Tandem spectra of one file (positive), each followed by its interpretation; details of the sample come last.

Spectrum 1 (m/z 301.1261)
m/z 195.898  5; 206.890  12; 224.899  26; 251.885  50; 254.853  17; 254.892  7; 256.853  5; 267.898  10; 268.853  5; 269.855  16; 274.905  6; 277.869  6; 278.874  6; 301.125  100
Formula: undetermined. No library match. It comes off at 11.6 min.

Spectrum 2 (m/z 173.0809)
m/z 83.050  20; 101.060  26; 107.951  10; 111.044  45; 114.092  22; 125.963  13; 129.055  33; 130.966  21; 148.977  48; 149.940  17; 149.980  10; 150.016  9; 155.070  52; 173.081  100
The ion is C8H13O4+. Possibly formed in the source. It comes off at 11.6 min.

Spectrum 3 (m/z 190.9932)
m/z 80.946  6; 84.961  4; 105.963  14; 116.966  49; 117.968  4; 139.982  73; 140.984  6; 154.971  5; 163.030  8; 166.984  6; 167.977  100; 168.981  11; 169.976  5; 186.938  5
Likely inorganic or metal-containing ion. It comes off at 11.6 min.

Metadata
Organism: Homo sapiens
MS platform: Q Exactive
Study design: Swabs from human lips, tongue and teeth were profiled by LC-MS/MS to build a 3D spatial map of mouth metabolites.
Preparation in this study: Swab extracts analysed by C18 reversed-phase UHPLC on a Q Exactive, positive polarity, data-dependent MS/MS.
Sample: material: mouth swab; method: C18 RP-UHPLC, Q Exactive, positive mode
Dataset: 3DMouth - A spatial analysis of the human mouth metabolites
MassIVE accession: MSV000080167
